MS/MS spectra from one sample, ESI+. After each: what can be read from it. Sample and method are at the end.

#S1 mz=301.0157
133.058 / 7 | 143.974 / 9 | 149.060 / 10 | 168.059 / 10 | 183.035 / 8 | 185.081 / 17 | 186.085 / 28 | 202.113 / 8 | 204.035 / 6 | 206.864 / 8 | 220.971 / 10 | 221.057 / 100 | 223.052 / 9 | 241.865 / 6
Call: Tentative formulas, best first: C10H10ClN4O3S+ (score 0.19, explains 59%). Losses from the precursor: SO3 to 221.057. It comes off at 1.0 min.

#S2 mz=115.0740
79.052 / 12 | 90.946 / 15 | 97.063 / 100 [C6H9O+ loss of H2O] | 97.992 / 9 | 108.958 / 4 | 115.074 / 91 [C6H11O2+ precursor]
Call: Ion formula probably C6H11O2+. It comes off at 1.0 min.

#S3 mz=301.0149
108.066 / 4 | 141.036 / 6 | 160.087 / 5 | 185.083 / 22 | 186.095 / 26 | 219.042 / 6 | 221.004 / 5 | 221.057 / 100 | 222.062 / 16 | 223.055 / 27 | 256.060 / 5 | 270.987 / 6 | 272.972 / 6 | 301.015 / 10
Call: Tentative formulas, best first: C10H10ClN4O3S+ (score 0.08, explains 54%). Losses from the precursor: SO3 to 221.057. It comes off at 1.1 min.

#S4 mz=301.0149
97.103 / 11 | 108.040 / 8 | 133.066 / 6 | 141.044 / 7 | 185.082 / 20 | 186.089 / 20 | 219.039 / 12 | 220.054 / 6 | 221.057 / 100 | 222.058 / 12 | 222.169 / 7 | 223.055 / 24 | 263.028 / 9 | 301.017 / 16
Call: Tentative formulas, best first: C10H10ClN4O3S+ (score 0.10, explains 58%). Losses from the precursor: SO3 to 221.057. It comes off at 1.1 min.

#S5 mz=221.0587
84.047 / 2 | 107.060 / 1 | 108.067 / 3 | 109.073 / 1 | 111.045 / 2 | 134.074 / 1 | 136.953 / 2 | 145.908 / 2 | 157.974 / 2 | 169.068 / 2 | 185.082 / 10 [C10H9N4+ loss of HCl] | 186.089 / 43 | 187.085 / 1 | 221.058 / 100 [C10H10ClN4+ precursor]
Call: Ion C10H10ClN4+, likely [M+H]+ of C10H9ClN4; structure open. A better scan would help confirm this. It comes off at 1.2 min.
Chance of each structure for C10H9ClN4 [M+H]+: 4-N-(6-chloropyridazin-3-yl)benzene-1,4-diamine, Nc1ccc(Nc2ccc(Cl)nn2)cc1: 26%; 4-N-(5-chloropyrimidin-2-yl)benzene-1,4-diamine, Nc1ccc(Nc2ncc(Cl)cn2)cc1: 4%; Nc1ccc(Nc2nccc(Cl)n2)cc1 (in silico): 3%; none of these: 67%

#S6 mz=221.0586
168.996 / 1 | 185.081 / 8 [C10H9N4+ loss of HCl] | 186.089 / 44 | 187.095 / 3 | 221.058 / 100 [C10H10ClN4+ precursor]
Call: Ion C10H10ClN4+, likely [M+H]+ of C10H9ClN4; structure open. A better scan would help confirm this. It comes off at 1.2 min.

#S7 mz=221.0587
80.048 / 1 | 107.060 / 1 | 108.064 / 3 | 159.077 / 2 | 170.069 / 5 [C10H8N3+ loss of H2ClN] | 185.081 / 23 [C10H9N4+ loss of HCl] | 186.064 / 4 | 186.090 / 42 | 187.093 / 6 | 221.059 / 100 [C10H10ClN4+ precursor]
Call: Ion C10H10ClN4+, likely [M+H]+ of C10H9ClN4; structure open. A better scan would help confirm this. It comes off at 1.2 min.

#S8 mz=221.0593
107.062 / 2 | 108.068 / 8 | 132.057 / 3 | 144.069 / 3 | 151.971 / 2 | 158.058 / 2 | 169.072 / 3 | 185.081 / 31 [C10H9N4+ loss of HCl] | 186.060 / 3 | 186.090 / 34 | 187.093 / 9 | 192.008 / 2 | 221.059 / 100 [C10H10ClN4+ precursor]
Call: Ion C10H10ClN4+, likely [M+H]+ of C10H9ClN4; structure open. A better scan would help confirm this. It comes off at 1.3 min.
Chance of each structure for C10H9ClN4 [M+H]+: 4-N-(6-chloropyridazin-3-yl)benzene-1,4-diamine, Nc1ccc(Nc2ccc(Cl)nn2)cc1: 26%; 4-N-(5-chloropyrimidin-2-yl)benzene-1,4-diamine, Nc1ccc(Nc2ncc(Cl)cn2)cc1: 4%; Nc1ccc(Nc2nccc(Cl)n2)cc1 (in silico): 3%; none of these: 67%

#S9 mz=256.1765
89.057 / 11 | 133.087 / 26 [C6H13O3+] | 134.101 / 11 | 151.098 / 10 | 177.101 / 18 | 178.062 / 6 | 225.998 / 9 | 239.150 / 100 [C10H23O6+ loss of NH3] | 240.153 / 18 | 241.907 / 5
Call: Ion formula probably C10H26NO6+. This ion alone may not settle the call. It comes off at 1.4 min.

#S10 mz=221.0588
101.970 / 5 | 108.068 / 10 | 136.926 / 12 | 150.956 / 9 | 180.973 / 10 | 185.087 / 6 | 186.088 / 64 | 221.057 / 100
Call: Ion C10H10ClN4+, likely [M+H]+ of C10H9ClN4; structure open. A better scan would help confirm this. It comes off at 1.4 min.
Chance of each structure for C10H9ClN4 [M+H]+: 4-N-(6-chloropyridazin-3-yl)benzene-1,4-diamine, Nc1ccc(Nc2ccc(Cl)nn2)cc1: 26%; 4-N-(5-chloropyrimidin-2-yl)benzene-1,4-diamine, Nc1ccc(Nc2ncc(Cl)cn2)cc1: 4%; Nc1ccc(Nc2nccc(Cl)n2)cc1 (in silico): 3%; none of these: 67%

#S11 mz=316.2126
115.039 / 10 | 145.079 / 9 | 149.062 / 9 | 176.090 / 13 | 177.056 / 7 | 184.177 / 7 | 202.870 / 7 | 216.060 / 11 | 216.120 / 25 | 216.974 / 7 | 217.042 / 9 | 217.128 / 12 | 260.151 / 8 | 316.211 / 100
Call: Ion formula probably C16H30NO5+. It comes off at 1.4 min.

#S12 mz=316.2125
148.025 / 5 [C4H6NO5+] | 149.074 / 5 | 159.063 / 9 | 176.094 / 24 | 177.091 / 5 | 205.088 / 5 | 216.123 / 51 [C10H18NO4+] | 217.125 / 6 | 258.866 / 4 | 268.176 / 5 | 279.098 / 4 | 279.906 / 4 | 297.939 / 6 | 316.211 / 100 [C16H30NO5+ precursor]
Call: Ion C16H30NO5+, likely [M+H]+ of C16H29NO5; structure open. It comes off at 1.4 min.
Chance of each structure for C16H29NO5 [M+H]+: COC(=O)CCC(=O)OCCN1C(C)(C)CC(O)CC1(C)C: 38%; C=C(CC(=O)OC)OOCCN1C(C)(C)CC(O)CC1(C)C: 17%; none of these: 45%

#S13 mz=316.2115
85.063 / 2 [C5H9O+] | 98.988 / 2 | 115.038 / 4 [C5H7O3+] | 117.032 / 2 [C8H5O+] | 123.101 / 2 | 145.029 / 2 [C9H5O2+] | 149.063 / 4 | 159.059 / 6 | 176.089 / 8 | 177.110 / 2 [C8H17O4+] | 216.123 / 33 [C10H18NO4+] | 217.125 / 4 | 260.155 / 2 | 316.211 / 100 [C16H30NO5+ precursor]
Call: Ion C16H30NO5+, likely [M+H]+ of C16H29NO5; structure open. It comes off at 1.5 min.
Chance of each structure for C16H29NO5 [M+H]+: COC(=O)CCC(=O)OCCN1C(C)(C)CC(O)CC1(C)C: 43%; C=C(CC(=O)OC)OOCCN1C(C)(C)CC(O)CC1(C)C: 19%; none of these: 38%

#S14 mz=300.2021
89.058 / 28 [C4H9O2+] | 90.063 / 7 | 97.104 / 9 | 113.094 / 7 | 133.086 / 43 [C6H13O3+] | 140.006 / 6 | 151.094 / 11 | 154.094 / 6 | 177.056 / 9 | 177.110 / 10 | 195.913 / 6 | 283.176 / 100 [C12H27O7+ loss of NH3] | 284.175 / 12 | 285.169 / 7
Call: Ion formula probably C12H30NO7+. This ion alone may not settle the call. It comes off at 1.5 min.

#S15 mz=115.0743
90.946 / 20 | 91.949 / 12 | 97.064 / 100 [C6H9O+ loss of H2O] | 112.047 / 48 | 115.075 / 83 [C6H11O2+ precursor]
Call: Ion C6H11O2+, likely [M+H]+ of C6H10O2; structure open. A better scan would help confirm this. It comes off at 1.6 min.
Chance of each structure for C6H10O2 [M+H]+: Gamma-Caprolactone, CCC1CCC(=O)O1: 27%; none of these: 73%

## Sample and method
MS platform: maXis 4G
Study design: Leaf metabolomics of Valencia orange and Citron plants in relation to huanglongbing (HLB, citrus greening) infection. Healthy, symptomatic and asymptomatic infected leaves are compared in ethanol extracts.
Run details: run type: blank
Project: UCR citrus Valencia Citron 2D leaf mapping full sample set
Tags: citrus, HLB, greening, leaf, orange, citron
